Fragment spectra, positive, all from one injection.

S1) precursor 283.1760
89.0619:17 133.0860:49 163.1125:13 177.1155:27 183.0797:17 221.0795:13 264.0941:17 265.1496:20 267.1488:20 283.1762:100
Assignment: Tentatively Hexaethylene glycol, OCCOCCOCCOCCOCCOCCO (C12H26O7, [M+H]+). Much of the strong signal is not assigned to this ion. Elutes at 2.3 min.

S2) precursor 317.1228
149.0590:47[C9H9O2+] 167.0721:33 182.0570:52[C9H10O4+•] 194.0565:87[C10H10O4+•] 197.0819:63[C10H13O4+] 209.0829:100 227.0918:57[C11H15O5+ loss of C3H6O3] 251.0902:29[C13H15O5+ loss of CH6O3] 263.0939:34 281.1026:56[C14H17O6+ loss of 2 H2O]
Assignment: Likely formula C14H20O8 ([M+H]+, ion C14H21O8+). (p = 0.86). Elutes at 2.3 min.

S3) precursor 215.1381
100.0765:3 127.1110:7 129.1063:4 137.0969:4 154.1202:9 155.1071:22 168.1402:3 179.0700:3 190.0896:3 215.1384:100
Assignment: Ion formula probably C10H19N2O3+. A better scan would help confirm this. Elutes at 2.6 min.

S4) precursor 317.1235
149.0601:27[C9H9O2+] 167.0696:23[C9H11O3+] 182.0566:39[C9H10O4+•] 194.0586:76[C10H10O4+•] 197.0801:66[C10H13O4+] 209.0812:100[C11H13O4+] 227.0927:74[C11H15O5+ loss of C3H6O3] 251.0903:27[C13H15O5+ loss of CH6O3] 263.0935:31 281.1010:61[C14H17O6+ loss of 2 H2O]
Assignment: Likely formula C14H20O8 ([M+H]+, ion C14H21O8+). (p = 0.87). Elutes at 2.3 min.

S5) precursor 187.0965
95.0503:5 95.0835:6 123.0797:62[C8H11O+ loss of CH2O2 + H2O] 141.0919:13[C8H13O2+ loss of CH2O2] 143.1053:5[C8H15O2+ loss of CO2] 151.0738:24 169.0842:32 170.0890:10 171.0981:5 187.0965:100[C9H15O4+ (precursor)]
Assignment: Likely formula C9H14O4 ([M+H]+, ion C9H15O4+). A better scan would help confirm this. (p = 0.88). Elutes at 2.5 min.

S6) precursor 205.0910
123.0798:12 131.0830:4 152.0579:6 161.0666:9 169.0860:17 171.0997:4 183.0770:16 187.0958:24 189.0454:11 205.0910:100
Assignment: No confident match or formula. Elutes at 2.2 min.

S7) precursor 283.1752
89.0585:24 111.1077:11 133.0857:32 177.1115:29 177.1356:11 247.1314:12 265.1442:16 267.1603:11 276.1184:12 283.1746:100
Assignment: The ion is C12H27O7+. A better scan would help confirm this. Elutes at 2.4 min.

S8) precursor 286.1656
128.0711:6[C6H10NO2+] 142.0847:6 167.0702:9[C9H11O3+] 172.0601:100[C7H10NO4+] 173.0637:6 209.1121:5 211.0970:5[C11H15O4+ loss of C3H9NO] 213.1111:5[C11H17O4+ loss of C3H7NO] 240.1602:8[C13H22NO3+ loss of CH2O2] 286.1653:34[C14H24NO5+ (precursor)]
Assignment: Ion formula probably C14H24NO5+. (p = 0.52). Elutes at 2.5 min.

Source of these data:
Source given for the study: Homo sapiens
Mass spectrometer: maXis
Preparation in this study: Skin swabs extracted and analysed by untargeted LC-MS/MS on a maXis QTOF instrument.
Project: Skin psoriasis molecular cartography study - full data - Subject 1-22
